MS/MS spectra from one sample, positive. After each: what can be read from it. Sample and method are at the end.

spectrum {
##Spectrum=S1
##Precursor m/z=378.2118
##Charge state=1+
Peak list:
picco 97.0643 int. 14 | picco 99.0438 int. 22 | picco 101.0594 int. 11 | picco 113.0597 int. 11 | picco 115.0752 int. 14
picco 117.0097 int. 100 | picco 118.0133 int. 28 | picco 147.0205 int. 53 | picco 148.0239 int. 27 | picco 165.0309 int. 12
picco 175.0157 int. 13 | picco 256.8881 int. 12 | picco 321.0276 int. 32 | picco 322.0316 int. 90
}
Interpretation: Ion formula probably C17H32NO8+. This scan alone may not settle the call. RT = 262 s

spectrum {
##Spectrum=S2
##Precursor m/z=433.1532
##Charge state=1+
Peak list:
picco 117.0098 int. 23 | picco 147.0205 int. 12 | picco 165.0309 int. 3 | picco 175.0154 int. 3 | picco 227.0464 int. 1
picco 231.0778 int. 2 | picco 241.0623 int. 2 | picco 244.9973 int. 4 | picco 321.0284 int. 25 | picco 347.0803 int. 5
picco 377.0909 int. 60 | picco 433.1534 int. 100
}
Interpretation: Fragment formulas: 377.0909 C15H23O7P2+, 347.0803 C14H21O6P2+, 321.0284 C11H15O7P2+, 147.0205 C5H8O3P+. Ion formula probably C19H31O7P2+. Estimated probability 0.54. RT = 265 s.
Chance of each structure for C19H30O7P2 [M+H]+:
- CC(C)(C)c1ccc(OP2(=O)OCC3(COP(=O)(O)C3)CO2)c(C(C)(C)C)c1 (in silico) 0.16
- something else 0.84

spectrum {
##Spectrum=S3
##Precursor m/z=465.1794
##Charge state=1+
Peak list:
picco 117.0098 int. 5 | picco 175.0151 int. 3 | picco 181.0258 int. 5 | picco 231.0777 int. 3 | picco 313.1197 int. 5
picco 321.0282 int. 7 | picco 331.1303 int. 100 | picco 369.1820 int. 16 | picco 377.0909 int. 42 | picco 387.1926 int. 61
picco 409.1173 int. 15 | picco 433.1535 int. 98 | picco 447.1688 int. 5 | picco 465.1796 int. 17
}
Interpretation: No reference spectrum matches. Candidate ion formulas, none certain: C20H35O8P2+ 0.52. The first would be C20H34O8P2 as [M+H]+. Under C20H35O8P2+: fragments: 433.1535 C19H31O7P2+, 377.0909 C15H23O7P2+. Mass differences fit CH4O to 433.1535, C4H8 to 409.1173. RT = 261 s

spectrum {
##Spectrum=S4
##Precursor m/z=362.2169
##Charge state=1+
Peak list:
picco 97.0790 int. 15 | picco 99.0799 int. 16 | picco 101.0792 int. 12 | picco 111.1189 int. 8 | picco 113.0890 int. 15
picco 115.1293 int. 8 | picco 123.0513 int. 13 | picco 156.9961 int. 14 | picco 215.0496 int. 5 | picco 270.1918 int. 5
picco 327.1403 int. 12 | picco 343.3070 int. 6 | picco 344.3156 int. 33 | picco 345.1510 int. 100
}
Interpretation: Ion formula probably C17H32NO7+. This scan alone may not settle the call. Much of the strong signal is not assigned to this ion. RT = 278 s

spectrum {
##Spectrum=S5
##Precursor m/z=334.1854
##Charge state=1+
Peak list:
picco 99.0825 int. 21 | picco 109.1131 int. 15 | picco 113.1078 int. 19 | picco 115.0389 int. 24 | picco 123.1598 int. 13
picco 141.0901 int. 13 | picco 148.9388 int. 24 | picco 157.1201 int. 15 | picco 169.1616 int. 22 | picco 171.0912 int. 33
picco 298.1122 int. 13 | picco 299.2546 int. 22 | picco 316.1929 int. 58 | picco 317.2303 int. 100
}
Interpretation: Ion formula C15H28NO7+; adduct and structure open. This scan alone may not settle the call. Much of the strong signal is not assigned to this ion. RT = 271 s

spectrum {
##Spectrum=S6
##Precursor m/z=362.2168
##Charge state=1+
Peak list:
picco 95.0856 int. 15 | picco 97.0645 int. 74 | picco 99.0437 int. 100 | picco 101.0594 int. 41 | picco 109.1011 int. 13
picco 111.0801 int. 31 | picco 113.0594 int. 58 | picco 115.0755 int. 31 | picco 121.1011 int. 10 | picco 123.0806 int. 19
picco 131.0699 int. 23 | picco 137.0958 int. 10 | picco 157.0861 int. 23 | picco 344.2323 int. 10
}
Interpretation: Ion C17H32NO7+, likely [M+NH4]+ of C17H28O7; structure open. Estimated probability 0.79. RT = 287 s

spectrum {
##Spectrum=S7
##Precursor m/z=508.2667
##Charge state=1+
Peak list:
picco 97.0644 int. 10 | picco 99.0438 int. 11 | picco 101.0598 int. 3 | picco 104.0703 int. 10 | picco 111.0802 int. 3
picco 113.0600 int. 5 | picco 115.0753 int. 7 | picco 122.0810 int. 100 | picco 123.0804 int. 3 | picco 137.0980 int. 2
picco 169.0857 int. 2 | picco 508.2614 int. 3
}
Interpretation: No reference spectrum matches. Candidate ion formulas, none certain: C30H38NO6+ 0.42; C23H43NO9P+ 0.22. Fragments with one fitting formula: 122.0810 C4H12NO3+, 115.0753 C6H11O2+, 104.0703 C4H10NO2+, 99.0438 C5H7O2+, 97.0644 C6H9O+. RT = 282 s

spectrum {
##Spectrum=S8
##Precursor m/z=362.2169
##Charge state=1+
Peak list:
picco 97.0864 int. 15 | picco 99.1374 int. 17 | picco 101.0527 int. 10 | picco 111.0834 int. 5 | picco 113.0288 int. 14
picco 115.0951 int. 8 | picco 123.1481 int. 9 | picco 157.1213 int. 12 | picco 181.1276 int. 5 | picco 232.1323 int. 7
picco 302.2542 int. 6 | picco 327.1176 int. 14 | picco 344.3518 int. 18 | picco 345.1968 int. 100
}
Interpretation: Ion formula probably C17H32NO7+. This scan alone may not settle the call. Much of the strong signal is not assigned to this ion. RT = 263 s

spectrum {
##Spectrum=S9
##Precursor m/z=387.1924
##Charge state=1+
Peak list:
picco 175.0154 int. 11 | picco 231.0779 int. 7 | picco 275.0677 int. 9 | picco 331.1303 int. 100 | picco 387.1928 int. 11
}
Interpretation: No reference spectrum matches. Candidate ion formulas, none certain: C19H32O6P+ 0.37. Mass differences fit C4H8 to 331.1303. RT = 283 s

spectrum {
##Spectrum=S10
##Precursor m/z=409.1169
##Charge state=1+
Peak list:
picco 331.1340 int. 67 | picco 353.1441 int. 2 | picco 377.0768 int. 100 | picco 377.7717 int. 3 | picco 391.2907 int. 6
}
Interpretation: Likely metal adduct ion. This scan alone may not settle the call. Estimated probability 0.79. RT = 265 s

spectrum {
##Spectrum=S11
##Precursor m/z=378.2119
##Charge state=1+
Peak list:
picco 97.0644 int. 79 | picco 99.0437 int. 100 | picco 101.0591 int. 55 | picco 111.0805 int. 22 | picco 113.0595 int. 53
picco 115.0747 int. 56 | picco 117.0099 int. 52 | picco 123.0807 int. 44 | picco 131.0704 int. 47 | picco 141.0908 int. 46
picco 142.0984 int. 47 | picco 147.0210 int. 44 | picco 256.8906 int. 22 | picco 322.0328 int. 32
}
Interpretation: Ion formula probably C17H32NO8+. This scan alone may not settle the call. Estimated probability 0.73. RT = 252 s

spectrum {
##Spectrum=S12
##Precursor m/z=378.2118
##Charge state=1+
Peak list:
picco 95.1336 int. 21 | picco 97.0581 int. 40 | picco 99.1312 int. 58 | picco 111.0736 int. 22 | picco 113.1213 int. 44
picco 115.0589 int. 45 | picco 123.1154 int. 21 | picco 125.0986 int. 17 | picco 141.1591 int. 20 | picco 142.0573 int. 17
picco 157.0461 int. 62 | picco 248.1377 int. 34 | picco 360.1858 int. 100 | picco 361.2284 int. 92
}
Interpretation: Ion formula probably C17H32NO8+. This scan alone may not settle the call. RT = 284 s

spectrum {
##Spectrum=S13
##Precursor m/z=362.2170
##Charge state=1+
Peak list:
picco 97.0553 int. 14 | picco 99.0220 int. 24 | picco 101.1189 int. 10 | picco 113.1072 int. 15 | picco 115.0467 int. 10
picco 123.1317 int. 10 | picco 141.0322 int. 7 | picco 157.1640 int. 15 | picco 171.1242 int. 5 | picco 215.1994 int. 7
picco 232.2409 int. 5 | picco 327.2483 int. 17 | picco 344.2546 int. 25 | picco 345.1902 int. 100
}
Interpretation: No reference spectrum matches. Candidate ion formulas, none certain: C18H28N5O3+ 0.50; C17H32NO7+ 0.41. The first would be C18H27N5O3 as [M+H]+. Under C18H28N5O3+: fragments: 345.1902 C18H25N4O3+, 171.1242 C7H15N4O+, 113.1072 C6H13N2+. Mass differences fit NH3 to 345.1902. RT = 253 s

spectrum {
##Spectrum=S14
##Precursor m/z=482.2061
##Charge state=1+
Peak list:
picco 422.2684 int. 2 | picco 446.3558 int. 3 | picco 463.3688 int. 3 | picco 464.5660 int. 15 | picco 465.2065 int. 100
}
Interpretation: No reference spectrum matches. Candidate ion formulas, none certain: C16H36NO15+ 0.08. RT = 275 s

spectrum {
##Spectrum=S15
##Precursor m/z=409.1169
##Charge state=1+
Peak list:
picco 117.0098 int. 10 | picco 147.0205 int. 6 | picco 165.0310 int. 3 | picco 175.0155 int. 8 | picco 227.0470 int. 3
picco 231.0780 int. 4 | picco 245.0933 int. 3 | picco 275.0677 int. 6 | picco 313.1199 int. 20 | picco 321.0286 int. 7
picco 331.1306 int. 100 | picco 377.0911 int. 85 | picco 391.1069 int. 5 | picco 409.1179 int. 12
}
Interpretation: Likely metal adduct ion. Estimated probability 0.80. RT = 264 s

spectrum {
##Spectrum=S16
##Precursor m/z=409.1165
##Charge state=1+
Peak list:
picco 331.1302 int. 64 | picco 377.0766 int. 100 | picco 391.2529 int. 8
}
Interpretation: Likely metal adduct ion. This scan alone may not settle the call. Estimated probability 0.79. RT = 256 s

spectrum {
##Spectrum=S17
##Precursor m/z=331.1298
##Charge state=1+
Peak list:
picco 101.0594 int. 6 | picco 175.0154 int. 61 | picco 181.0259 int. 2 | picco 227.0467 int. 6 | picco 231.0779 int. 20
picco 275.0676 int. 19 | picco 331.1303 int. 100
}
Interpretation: Peaks explained: 275.0676 C11H16O6P+, 231.0779 C10H16O4P+, 175.0154 C6H8O4P+. Ion formula probably C15H24O6P+. Estimated probability 0.50. RT = 269 s.
Chance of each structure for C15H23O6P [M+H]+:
- CCCCOP(=O)(OCC1(CO)COC1)Oc1ccccc1 (in silico) 0.15
- something else 0.85

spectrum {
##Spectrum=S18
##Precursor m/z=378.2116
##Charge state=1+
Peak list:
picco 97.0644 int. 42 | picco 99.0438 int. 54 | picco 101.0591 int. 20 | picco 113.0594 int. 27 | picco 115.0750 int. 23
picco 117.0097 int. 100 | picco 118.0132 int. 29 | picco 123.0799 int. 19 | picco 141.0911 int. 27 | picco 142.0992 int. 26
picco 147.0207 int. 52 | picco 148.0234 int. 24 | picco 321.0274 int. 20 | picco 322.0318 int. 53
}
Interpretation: Ion formula probably C17H32NO8+. This scan alone may not settle the call. Estimated probability 0.79. RT = 273 s

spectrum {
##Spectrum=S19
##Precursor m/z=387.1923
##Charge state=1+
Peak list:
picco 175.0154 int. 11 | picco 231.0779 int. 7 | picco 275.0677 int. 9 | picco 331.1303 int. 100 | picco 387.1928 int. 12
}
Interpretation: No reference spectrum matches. Candidate ion formulas, none certain: C19H32O6P+ 0.51; C24H28NaO3+ 0.08. The first would be C19H31O6P as [M+H]+. Under C19H32O6P+: main product ions: 331.1303 C15H24O6P+, 275.0677 C11H16O6P+, 231.0779 C10H16O4P+, 175.0154 C6H8O4P+. Mass differences fit C4H8 to 331.1303. RT = 263 s

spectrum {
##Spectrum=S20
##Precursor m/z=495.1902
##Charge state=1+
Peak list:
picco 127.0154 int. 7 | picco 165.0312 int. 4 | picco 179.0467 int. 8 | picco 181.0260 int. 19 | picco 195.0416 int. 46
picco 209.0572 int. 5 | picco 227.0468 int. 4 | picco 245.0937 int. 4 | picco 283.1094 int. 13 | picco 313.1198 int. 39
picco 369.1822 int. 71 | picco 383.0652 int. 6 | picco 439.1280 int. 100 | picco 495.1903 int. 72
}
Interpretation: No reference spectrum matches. Candidate ion formulas, none certain: C21H37O9P2+ 0.53. The first would be C21H36O9P2 as [M+H]+. Under C21H37O9P2+: fragments: 439.1280 C17H29O9P2+, 369.1822 C19H30O5P+, 313.1198 C15H22O5P+, 195.0416 C6H12O5P+. Mass differences fit C4H8 to 439.1280. RT = 277 s

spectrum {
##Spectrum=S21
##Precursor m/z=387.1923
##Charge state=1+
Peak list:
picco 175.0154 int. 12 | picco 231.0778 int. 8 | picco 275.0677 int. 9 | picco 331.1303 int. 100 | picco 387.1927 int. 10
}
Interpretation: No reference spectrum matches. Candidate ion formulas, none certain: C19H32O6P+ 0.51. The first would be C19H31O6P as [M+H]+. Under C19H32O6P+: peaks explained: 331.1303 C15H24O6P+, 175.0154 C6H8O4P+. Mass differences fit C4H8 to 331.1303. RT = 273 s

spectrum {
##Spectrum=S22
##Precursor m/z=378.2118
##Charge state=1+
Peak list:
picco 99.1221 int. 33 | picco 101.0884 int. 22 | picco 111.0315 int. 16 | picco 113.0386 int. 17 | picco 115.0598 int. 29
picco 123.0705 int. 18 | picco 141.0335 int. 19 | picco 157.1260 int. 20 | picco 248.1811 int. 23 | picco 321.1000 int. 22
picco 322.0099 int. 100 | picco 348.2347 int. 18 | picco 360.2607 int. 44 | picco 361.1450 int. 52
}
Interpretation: Ion formula probably C17H32NO8+. This scan alone may not settle the call. RT = 262 s

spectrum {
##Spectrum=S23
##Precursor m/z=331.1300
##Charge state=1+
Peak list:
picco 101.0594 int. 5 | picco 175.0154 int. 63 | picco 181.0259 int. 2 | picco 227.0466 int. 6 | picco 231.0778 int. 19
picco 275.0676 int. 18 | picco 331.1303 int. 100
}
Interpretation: Peaks explained: 275.0676 C11H16O6P+, 231.0778 C10H16O4P+, 175.0154 C6H8O4P+. Ion formula probably C15H24O6P+. Estimated probability 0.50. RT = 280 s.
Chance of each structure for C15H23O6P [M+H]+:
- CCCCOP(=O)(OCC1(CO)COC1)Oc1ccccc1 (in silico) 0.15
- something else 0.85

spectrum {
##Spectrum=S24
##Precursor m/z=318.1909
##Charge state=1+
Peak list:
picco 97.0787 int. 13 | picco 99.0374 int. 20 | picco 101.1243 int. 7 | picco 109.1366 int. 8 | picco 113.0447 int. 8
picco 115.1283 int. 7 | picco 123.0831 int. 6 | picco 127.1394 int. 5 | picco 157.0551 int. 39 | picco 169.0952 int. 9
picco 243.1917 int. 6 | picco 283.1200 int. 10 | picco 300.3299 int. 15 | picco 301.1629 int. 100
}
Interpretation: Ion C15H28NO6+, likely [M+NH4]+ of C15H24O6; structure open. This scan alone may not settle the call. Estimated probability 0.87. RT = 260 s

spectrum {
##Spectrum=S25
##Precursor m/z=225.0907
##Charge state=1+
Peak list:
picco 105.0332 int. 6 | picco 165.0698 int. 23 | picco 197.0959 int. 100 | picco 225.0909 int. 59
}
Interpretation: Peaks explained: 197.0959 C14H13O+, 165.0698 C13H9+, 105.0332 C7H5O+. Tentatively methyl 2-hydroxy-2,2-diphenylacetate, COC(=O)C(O)(c1ccccc1)c1ccccc1 (C15H14O3, [M+H-H2O]+). Estimated probability 0.69. RT = 264 s.
Chance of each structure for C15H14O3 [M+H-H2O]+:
- methyl 2-hydroxy-2,2-diphenylacetate, COC(=O)C(O)(c1ccccc1)c1ccccc1 0.69
- something else 0.31

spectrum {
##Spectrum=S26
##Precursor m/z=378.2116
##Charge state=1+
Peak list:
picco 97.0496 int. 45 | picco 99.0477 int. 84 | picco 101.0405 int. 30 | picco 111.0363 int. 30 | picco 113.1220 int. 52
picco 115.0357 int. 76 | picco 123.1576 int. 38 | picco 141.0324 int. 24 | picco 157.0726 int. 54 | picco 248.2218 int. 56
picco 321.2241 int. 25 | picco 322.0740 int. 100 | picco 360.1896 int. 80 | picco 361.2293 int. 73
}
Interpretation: Ion formula probably C17H32NO8+. This scan alone may not settle the call. RT = 274 s

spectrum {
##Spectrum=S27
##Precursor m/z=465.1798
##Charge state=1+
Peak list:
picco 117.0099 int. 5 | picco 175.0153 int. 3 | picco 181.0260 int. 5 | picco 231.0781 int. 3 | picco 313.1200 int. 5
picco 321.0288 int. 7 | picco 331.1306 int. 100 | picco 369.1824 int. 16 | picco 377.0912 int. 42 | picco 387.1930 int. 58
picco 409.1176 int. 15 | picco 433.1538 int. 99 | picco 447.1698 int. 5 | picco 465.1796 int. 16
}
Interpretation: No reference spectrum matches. Candidate ion formulas, none certain: C20H35O8P2+ 0.33. Mass differences fit CH4O to 433.1538, C4H8 to 409.1176. RT = 251 s

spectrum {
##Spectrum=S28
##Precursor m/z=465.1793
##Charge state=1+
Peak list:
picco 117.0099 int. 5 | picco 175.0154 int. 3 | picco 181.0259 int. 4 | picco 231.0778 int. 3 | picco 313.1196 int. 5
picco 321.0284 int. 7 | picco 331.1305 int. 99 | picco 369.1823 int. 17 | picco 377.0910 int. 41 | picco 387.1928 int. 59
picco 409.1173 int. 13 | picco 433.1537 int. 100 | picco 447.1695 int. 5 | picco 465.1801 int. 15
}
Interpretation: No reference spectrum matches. Candidate ion formulas, none certain: C20H35O8P2+ 0.53. The first would be C20H34O8P2 as [M+H]+. Mass differences fit CH4O to 433.1537, C4H8 to 409.1173. RT = 272 s

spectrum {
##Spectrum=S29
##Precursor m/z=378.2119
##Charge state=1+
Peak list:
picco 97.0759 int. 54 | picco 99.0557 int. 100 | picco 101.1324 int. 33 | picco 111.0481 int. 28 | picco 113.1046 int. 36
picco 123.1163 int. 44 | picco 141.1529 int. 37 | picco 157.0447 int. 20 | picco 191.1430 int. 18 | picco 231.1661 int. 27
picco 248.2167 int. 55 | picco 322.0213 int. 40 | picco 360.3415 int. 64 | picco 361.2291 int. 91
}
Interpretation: Ion formula probably C17H32NO8+. This scan alone may not settle the call. RT = 252 s

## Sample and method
Mass spectrometer: LTQ Velos ETD
Method: LC-MS/MS lipidomics positive mode
Run type: pooled QC
Project: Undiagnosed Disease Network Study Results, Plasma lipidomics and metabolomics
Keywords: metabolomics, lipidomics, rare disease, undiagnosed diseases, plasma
